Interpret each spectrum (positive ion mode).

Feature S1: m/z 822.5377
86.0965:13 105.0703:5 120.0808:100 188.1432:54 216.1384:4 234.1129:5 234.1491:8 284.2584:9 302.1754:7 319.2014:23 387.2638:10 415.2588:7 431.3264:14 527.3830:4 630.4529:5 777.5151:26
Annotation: Neutral losses: CH3NO to 777.5151. Low-mass fragments fit 120.0808 C8H10N+, 86.0965 C5H12N+. No confident formula. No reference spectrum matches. Eluted at 8.6 min.

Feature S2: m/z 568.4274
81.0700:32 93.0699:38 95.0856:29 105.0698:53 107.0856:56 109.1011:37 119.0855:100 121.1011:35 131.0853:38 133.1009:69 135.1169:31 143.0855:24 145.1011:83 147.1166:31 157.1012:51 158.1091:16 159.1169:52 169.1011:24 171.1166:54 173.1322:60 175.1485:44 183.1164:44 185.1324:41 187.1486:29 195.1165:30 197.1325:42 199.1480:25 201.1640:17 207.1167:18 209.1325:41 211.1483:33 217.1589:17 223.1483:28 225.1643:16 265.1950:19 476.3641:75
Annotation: Low-mass fragments fit 173.1322 C13H17+, 171.1166 C13H15+, 169.1011 C13H13+, 159.1169 C12H15+, 157.1012 C12H13+, 147.1166 C11H15+, 145.1011 C11H13+, 143.0855 C11H11+, 135.1169 C10H15+, 133.1009 C10H13+, 131.0853 C10H11+, 121.1011 C9H13+, 119.0855 C9H11+, 109.1011 C8H13+, 107.0856 C8H11+, 105.0698 C8H9+, 95.0856 C7H11+, 93.0699 C7H9+, 81.0700 C6H9+. Ranked ion formulas (unconfirmed): C36H59NO2P+ (score 0.13, explains 100%). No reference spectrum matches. Eluted at 9.1 min.

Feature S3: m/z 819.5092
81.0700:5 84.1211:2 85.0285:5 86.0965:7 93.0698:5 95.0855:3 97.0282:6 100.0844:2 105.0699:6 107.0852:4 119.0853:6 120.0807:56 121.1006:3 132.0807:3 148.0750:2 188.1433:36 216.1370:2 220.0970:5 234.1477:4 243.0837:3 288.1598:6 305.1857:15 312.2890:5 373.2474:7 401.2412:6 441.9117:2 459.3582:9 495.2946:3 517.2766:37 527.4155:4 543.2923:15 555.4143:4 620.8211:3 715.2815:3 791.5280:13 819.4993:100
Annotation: Low-mass fragments fit 120.0807 C8H10N+, 119.0853 C9H11+, 107.0852 C8H11+, 105.0699 C8H9+, 97.0282 C5H5O2+, 95.0855 C7H11+, 93.0698 C7H9+, 86.0965 C5H12N+, 85.0285 C4H5O2+, 81.0700 C6H9+. No confident formula. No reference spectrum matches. Eluted at 9.2 min.

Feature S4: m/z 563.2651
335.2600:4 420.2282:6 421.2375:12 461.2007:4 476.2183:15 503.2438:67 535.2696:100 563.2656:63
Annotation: Ion formula probably C34H35N4O4+. Eluted at 8.9 min.
Candidates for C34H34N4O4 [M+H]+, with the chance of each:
- 20% C=CC1=C(C)c2cc3[nH]c(cc4nc(cc5[nH]c(cc1n2)c(C)c5CCC(=O)O)C(CCOC=O)=C4C)c(C)c3C=C
- 80% something else
Peaks:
- 420.2282: C25H30N3O3+
- 503.2438: C32H31N4O2+ (C2H4O2 lost)
- 535.2696: C33H35N4O3+ (CO lost)
- 563.2656: C34H35N4O4+ precursor

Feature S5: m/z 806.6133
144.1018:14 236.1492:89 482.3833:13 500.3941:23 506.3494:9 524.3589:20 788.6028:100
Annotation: Neutral losses: H2O to 788.6028. Low-mass fragments fit 144.1018 C7H14NO2+. No confident formula. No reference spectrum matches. Eluted at 9.2 min.

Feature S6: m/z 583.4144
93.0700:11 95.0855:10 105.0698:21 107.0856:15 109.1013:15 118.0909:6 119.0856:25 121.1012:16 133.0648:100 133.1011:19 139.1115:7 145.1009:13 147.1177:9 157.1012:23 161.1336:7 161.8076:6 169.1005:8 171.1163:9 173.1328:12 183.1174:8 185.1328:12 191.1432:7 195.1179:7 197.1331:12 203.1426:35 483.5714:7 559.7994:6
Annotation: [M+H]+ of C40H54O3; a weak lead is 4',4'-dihydroxyechinenone, CC(C=CC=C(C)C=CC1=C(C)C(=O)CCC1(C)C)=CC=CC=C(C)C=CC=C(C)C=CC1=C(C)C(O)(O)CCC1(C)C or something close to it. Eluted at 8.7 min.
Candidates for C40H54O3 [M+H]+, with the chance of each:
- 11% 4',4'-dihydroxyechinenone, CC(C=CC=C(C)C=CC1=C(C)C(=O)CCC1(C)C)=CC=CC=C(C)C=CC=C(C)C=CC1=C(C)C(O)(O)CCC1(C)C
- 3% CC(C=CC=C(C)C=CC=C(C)C=CC(O)C(C)(C)O)=CC=CC=C(C)C=CC=C(C)C=CC1=C(C)C(=O)CCC1(C)C
- 86% something else
Peaks:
- 93.0700: C7H9+
- 95.0855: C7H11+
- 105.0698: C8H9+
- 107.0856: C8H11+
- 109.1013: C8H13+
- 119.0856: C9H11+
- 121.1012: C9H13+
- 133.0648: C9H9O+
- 133.1011: C10H13+
- 139.1115: C9H15O+
- 145.1009: C11H13+
- 147.1177: C11H15+
- 157.1012: C12H13+
- 169.1005: C13H13+
- 171.1163: C13H15+
- 173.1328: C13H17+
- 183.1174: C14H15+
- 185.1328: C14H17+
- 191.1432: C13H19O+
- 197.1331: C15H17+
- 203.1426: C14H19O+

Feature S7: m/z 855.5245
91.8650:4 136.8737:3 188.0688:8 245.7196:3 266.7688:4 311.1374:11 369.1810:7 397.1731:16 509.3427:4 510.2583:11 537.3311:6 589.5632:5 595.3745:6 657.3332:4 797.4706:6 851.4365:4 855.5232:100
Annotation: C48H72N4NaO8+; most likely C48H72N4O8 as [M+Na]+. No structure assigned. Likely class: Peptidomimetics. This ion alone may not settle the call. Eluted at 9.4 min.
Peaks:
- 188.0688: C9H11NNaO2+
- 311.1374: C16H20N2NaO3+
- 797.4706: C46H66N2NaO8+ (C2H6N2 lost)
- 855.5232: C48H72N4NaO8+ precursor

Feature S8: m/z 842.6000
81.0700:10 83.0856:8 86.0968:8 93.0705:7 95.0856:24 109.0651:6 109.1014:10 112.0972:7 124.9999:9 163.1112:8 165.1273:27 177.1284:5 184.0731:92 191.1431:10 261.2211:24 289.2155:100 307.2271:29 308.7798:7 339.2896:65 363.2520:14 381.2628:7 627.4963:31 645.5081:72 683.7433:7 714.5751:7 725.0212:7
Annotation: Low-mass fragments fit 165.1273 C11H17O+, 109.1014 C8H13+, 109.0651 C7H9O+, 95.0856 C7H11+, 86.0968 C5H12N+, 83.0856 C6H11+, 81.0700 C6H9+. No confident formula. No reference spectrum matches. Eluted at 9.2 min.

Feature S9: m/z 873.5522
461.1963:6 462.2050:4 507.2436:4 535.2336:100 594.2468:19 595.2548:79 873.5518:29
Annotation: C54H73N4O6+; most likely C54H72N4O6 as [M+H]+. No structure assigned. Likely class: Tetrapyrroles and derivatives. Eluted at 10.0 min.
Candidates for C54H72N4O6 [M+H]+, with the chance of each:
- 30% CCC1=C(C)c2cc3[nH]c(cc4nc(c5c6[nH]c(cc1n2)c(C)c6C(=O)C5C(=O)OC)C(CCC(=O)OCC=C(C)CCCC(C)CCCC(C)CCCC(C)C)C4C)c(C)c3C=O
- 5% C=CC1=C(C)C2=NC1=CC1=NC(=CC3=C(C)C4=C(O)C(O)(C(=O)OC)C(=C5NC(=C2)CC5CCC(=O)OCC=C(C)CCCC(C)CCCC(C)CCCC(C)C)C4=N3)C(CC)=C1C
- 65% something else
Peaks:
- 462.2050: C31H28NO3+
- 535.2336: C32H31N4O4+
- 594.2468: C34H34N4O6+•
- 595.2548: C34H35N4O6+
- 873.5518: C54H73N4O6+ precursor

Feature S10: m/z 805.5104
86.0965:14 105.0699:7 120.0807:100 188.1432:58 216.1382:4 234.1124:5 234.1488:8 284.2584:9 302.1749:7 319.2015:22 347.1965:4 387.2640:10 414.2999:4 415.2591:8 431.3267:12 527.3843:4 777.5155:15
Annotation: Ion formula probably C46H69N4O8+. Eluted at 8.6 min.
Peaks:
- 86.0965: C5H12N+
- 105.0699: C8H9+
- 120.0807: C8H10N+
- 188.1432: C13H18N+
- 216.1382: C14H18NO+
- 234.1124: C13H16NO3+
- 234.1488: C14H20NO2+
- 284.2584: C17H34NO2+
- 302.1749: C18H24NO3+
- 319.2015: C18H27N2O3+
- 347.1965: C19H27N2O4+
- 387.2640: C23H35N2O3+
- 414.2999: C26H40NO3+
- 415.2591: C24H35N2O4+
- 431.3267: C26H43N2O3+
- 527.3843: C32H51N2O4+
- 777.5155: C45H69N4O7+ (CO lost)

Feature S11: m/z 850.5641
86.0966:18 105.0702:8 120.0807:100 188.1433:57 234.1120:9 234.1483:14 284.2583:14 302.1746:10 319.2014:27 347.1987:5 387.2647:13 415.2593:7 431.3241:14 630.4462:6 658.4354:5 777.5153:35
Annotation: Low-mass fragments fit 120.0807 C8H10N+, 105.0702 C8H9+, 86.0966 C5H12N+. No confident formula. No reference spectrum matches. Eluted at 8.6 min.

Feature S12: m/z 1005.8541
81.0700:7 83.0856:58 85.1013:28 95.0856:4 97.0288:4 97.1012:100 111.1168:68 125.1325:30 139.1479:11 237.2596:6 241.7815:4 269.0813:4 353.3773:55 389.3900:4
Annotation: C58H117O12+; most likely C29H58O6 as [2M+H]+. No structure assigned. This ion alone may not settle the call. Eluted at 9.2 min.
Peaks:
- 81.0700: C6H9+
- 83.0856: C6H11+
- 85.1013: C6H13+
- 95.0856: C7H11+
- 97.0288: C5H5O2+
- 97.1012: C7H13+
- 111.1168: C8H15+
- 125.1325: C9H17+
- 139.1479: C10H19+
- 353.3773: C24H49O+

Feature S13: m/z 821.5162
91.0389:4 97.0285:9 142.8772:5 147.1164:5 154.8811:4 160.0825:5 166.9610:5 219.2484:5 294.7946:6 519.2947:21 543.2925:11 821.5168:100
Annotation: Low-mass fragments fit 147.1164 C11H15+, 97.0285 C5H5O2+, 91.0389 C3H7O3+. No confident formula. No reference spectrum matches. Eluted at 9.7 min.

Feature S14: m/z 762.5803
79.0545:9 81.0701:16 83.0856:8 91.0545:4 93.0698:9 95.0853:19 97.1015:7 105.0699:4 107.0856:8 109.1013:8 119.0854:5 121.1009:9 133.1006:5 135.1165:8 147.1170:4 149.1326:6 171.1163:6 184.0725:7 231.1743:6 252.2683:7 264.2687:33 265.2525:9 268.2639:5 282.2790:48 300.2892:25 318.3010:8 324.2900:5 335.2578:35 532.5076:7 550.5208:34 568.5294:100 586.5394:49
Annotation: Low-mass fragments fit 171.1163 C13H15+, 149.1326 C11H17+, 135.1165 C10H15+, 121.1009 C9H13+, 109.1013 C8H13+, 107.0856 C8H11+, 97.1015 C7H13+, 95.0853 C7H11+, 93.0698 C7H9+, 83.0856 C6H11+, 81.0701 C6H9+, 79.0545 C6H7+. No confident formula. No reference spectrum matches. Eluted at 8.8 min.

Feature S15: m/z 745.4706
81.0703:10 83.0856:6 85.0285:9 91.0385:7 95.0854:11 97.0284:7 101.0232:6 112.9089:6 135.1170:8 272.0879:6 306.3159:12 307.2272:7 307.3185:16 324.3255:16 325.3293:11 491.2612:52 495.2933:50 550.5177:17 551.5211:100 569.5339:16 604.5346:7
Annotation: Low-mass fragments fit 135.1170 C10H15+, 101.0232 C4H5O3+, 97.0284 C5H5O2+, 95.0854 C7H11+, 91.0385 C3H7O3+, 85.0285 C4H5O2+, 83.0856 C6H11+, 81.0703 C6H9+. No confident formula. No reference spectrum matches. Eluted at 9.5 min.

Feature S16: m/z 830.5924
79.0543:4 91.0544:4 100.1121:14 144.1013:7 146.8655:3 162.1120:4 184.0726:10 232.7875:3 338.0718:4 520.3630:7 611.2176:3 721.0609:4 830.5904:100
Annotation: Low-mass fragments fit 100.1121 C6H14N+, 91.0544 C7H7+, 79.0543 C6H7+. No confident formula. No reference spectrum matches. Eluted at 9.6 min.

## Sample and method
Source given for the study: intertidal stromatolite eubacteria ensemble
Instrument: Q Exactive
Preparation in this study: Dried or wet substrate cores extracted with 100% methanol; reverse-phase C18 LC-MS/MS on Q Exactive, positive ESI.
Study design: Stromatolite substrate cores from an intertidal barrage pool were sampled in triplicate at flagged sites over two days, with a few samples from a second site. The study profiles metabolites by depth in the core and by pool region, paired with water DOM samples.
This injection: extract: methanol (100%); setting: Middle of pool; core depth: middle; method: C18 reverse phase, positive ESI, Q Exactive; time: day 1; material: stromatolite substrate core
Title: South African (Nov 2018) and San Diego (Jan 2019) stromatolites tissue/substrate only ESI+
